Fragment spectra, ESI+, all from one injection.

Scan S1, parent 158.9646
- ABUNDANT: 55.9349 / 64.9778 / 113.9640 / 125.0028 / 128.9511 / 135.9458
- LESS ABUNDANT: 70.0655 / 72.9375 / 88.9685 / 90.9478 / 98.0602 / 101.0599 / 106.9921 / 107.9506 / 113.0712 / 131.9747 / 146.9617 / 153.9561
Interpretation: Likely inorganic or metal-containing ion. Estimated probability 0.80. Elutes at 0.9 min.

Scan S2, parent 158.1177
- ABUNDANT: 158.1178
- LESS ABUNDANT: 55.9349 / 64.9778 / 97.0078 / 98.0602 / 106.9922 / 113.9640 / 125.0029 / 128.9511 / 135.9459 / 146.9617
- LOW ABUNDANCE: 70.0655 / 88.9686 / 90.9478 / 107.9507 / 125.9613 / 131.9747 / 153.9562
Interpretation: Best ion formula, uncertain: C8H16NO2+. Some main peaks are unassigned, so the spectrum may be mixed. Elutes at 0.9 min.

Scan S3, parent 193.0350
- ABUNDANT: 129.0186 [C5H5O4+ (CH2O2 + H2O lost)]
- LESS ABUNDANT: 107.9601 / 111.0079 [C5H3O3+ (CH6O4 lost)] / 135.0444 / 139.0030 / 157.0133 [C6H5O5+ (2 H2O lost)]
- LOW ABUNDANCE: 58.0656 / 68.9974 [C3HO2+] / 109.9589 / 130.0220 / 146.0272 / 147.0290 [C5H7O5+ (CH2O2 lost)] / 151.9498
Interpretation: Tentatively Citric acid, O=C(O)CC(O)(CC(=O)O)C(=O)O or a related isomer (C6H8O7, [M+H]+). Estimated probability 0.52. Elutes at 0.9 min.
Candidates for C6H8O7 [M+H]+, with the chance of each: Citric acid, O=C(O)CC(O)(CC(=O)O)C(=O)O, p=0.37 | 2-(dioxiran-3-ylmethyl)-2-hydroxybutanedioic acid, O=C(O)CC(O)(CC1OO1)C(=O)O, p=0.08 | 2-[(3R)-3,5,5-trihydroxy-2-oxooxolan-3-yl]acetic acid, O=C(O)CC1(O)CC(O)(O)OC1=O, p=0.05 | 2-(1-hydroperoxyethenyl)-2-hydroxybutanedioic acid, C=C(OO)C(O)(CC(=O)O)C(=O)O, p=0.04 | not listed, p=0.46

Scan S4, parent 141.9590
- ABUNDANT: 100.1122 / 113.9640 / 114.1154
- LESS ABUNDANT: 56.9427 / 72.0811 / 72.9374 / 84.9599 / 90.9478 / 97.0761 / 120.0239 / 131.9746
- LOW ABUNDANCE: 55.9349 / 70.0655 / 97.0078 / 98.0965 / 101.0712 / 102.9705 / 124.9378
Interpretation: Likely inorganic or metal-containing ion. Estimated probability 0.80. Elutes at 0.9 min.

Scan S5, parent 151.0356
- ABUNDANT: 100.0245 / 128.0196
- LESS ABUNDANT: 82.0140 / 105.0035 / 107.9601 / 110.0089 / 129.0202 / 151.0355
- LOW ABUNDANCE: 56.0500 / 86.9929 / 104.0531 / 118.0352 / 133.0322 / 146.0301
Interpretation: Probably not a sample metabolite as such: magnesium adduct ion, MgC5H7N2O2+. Estimated probability 0.79. Elutes at 1.0 min.

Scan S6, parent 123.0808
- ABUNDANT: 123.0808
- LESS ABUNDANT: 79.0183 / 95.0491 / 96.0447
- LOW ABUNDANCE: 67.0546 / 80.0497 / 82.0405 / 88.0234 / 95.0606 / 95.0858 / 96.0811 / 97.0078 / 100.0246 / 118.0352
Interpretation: Likely formula C8H10O ([M+H]+, ion C8H11O+). Elutes at 1.0 min.

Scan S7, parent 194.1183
- ABUNDANT: 135.0444 [C8H7O2+ (C3H9N lost)] / 194.1182 [precursor]
- LESS ABUNDANT: 58.0656 [C3H8N+] / 96.0445 [C5H6NO+ (C6H10O lost)] / 101.0599 [C5H9O2+ (C6H7N lost)] / 109.9590 / 153.9487 / 172.9526
- LOW ABUNDANCE: 55.0548 [C4H7+] / 89.0598 / 108.9612 / 125.0715 / 126.9723 / 130.0172 / 136.0478 / 149.9616 / 172.9779 / 188.9249
Interpretation: Best ion formula, uncertain: C11H16NO2+. Estimated probability 0.88. Elutes at 1.0 min.
Candidates for C11H16NO2 [M]+, with the chance of each: (4-carboxyphenyl)methyl-trimethylazanium, C[N+](C)(C)Cc1ccc(C(=O)O)cc1, p=0.26 | (3-carboxyphenyl)methyl-trimethylazanium, C[N+](C)(C)Cc1cccc(C(=O)O)c1, p=0.03 | not listed, p=0.71

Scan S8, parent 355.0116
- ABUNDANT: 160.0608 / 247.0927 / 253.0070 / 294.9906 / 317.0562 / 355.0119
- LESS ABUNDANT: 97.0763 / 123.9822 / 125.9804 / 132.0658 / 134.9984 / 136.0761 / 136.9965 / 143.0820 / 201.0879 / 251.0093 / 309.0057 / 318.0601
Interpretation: Neutral losses: CH2O2 to 309.0057, C2H4O2 to 294.9906. Low-mass fragments fit 143.0820 C6H11N2O2+, 136.0761 C8H10NO+, 132.0658 C5H10NO3+, 97.0763 C5H9N2+. Possible markers: 136.0761 (tyrosine immonium). Elutes at 1.0 min.

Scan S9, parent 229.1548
- ABUNDANT: 229.1550 [precursor]
- LESS ABUNDANT: 142.0866 [C7H12NO2+ (C4H9NO lost)]
- LOW ABUNDANCE: 56.9653 / 58.0656 [C3H8N+] / 60.0813 [C3H10N+] / 70.0655 [C4H8N+] / 112.0507 / 113.0540 / 114.0553 / 127.0329 / 143.0022 / 143.0900 / 161.0123 / 170.0814 [C8H12NO3+ (C3H9N lost)] / 179.0230 / 189.0078 / 197.0339 / 207.0184
Interpretation: Best ion formula, uncertain: C11H21N2O3+. Class: Carboxylic acids and derivatives. Estimated probability 0.90. Elutes at 1.0 min.
Candidates for C11H20N2O3 [M]+, with the chance of each: Tmap, CC(C(=O)N1CCCC1C(=O)[O-])[N+](C)(C)C, p=0.30 | not listed, p=0.70

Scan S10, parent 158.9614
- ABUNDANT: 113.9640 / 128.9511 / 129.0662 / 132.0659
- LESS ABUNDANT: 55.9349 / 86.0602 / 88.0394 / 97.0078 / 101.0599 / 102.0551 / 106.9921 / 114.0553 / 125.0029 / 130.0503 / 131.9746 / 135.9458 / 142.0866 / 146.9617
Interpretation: Probably not a sample metabolite as such: iron adduct ion, FeC3H5NO3+. Estimated probability 0.95. Elutes at 1.1 min.

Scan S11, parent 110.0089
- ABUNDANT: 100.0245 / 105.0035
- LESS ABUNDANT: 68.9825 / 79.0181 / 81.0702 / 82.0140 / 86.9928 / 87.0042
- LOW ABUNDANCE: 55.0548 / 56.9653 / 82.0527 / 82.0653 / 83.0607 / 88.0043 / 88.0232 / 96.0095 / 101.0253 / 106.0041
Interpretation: Probably not a sample metabolite as such: magnesium adduct ion, MgC3H4NO2+. Estimated probability 0.88. Elutes at 1.1 min.

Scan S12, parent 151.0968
- ABUNDANT: 89.0599 [C4H9O2+ (C2H6O2 lost)]
- LESS ABUNDANT: 100.0245 / 128.0196
- LOW ABUNDANCE: 105.0035 / 110.0090
Interpretation: Likely Triethylene glycol, OCCOCCOCCO (C6H14O4, [M+H]+). Estimated probability 0.79. Elutes at 1.1 min.
Candidates for C6H14O4 [M+H]+, with the chance of each: Triethylene glycol, OCCOCCOCCO, p=0.79 | not listed, p=0.21

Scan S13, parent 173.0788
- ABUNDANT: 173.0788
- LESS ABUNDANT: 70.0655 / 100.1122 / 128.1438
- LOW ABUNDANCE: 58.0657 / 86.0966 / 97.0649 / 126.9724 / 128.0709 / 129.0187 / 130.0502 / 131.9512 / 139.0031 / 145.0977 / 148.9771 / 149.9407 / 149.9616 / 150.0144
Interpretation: Low-mass fragments fit 130.0502 C5H8NO3+, 128.0709 C6H10NO2+, 70.0655 C4H8N+. Possible markers: 70.0655 (proline immonium). Elutes at 1.1 min.

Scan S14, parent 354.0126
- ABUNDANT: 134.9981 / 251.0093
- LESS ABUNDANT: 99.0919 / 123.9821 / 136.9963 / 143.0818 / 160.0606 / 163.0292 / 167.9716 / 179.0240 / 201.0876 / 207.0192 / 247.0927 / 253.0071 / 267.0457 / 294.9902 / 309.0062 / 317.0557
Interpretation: Probably not a sample metabolite as such: iron adduct ion, FeC10H15N2O7Na+. Estimated probability 0.53. Elutes at 1.1 min.

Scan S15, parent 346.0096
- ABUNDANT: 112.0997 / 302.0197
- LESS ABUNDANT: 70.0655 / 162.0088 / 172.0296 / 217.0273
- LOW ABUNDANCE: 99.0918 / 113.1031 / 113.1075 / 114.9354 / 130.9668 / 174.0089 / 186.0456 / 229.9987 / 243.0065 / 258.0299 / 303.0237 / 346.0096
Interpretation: Neutral losses: CO2 to 302.0197. Low-mass fragments fit 113.1075 C6H13N2+, 99.0918 C5H11N2+, 70.0655 C4H8N+. Possible markers: 70.0655 (proline immonium). Elutes at 1.1 min.

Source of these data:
Species: Rattus norvegicus
MS platform: Q Exactive
Sample: time: baseline; sex: female
Study: Nicotine Feeding Response Metabolomics
Repository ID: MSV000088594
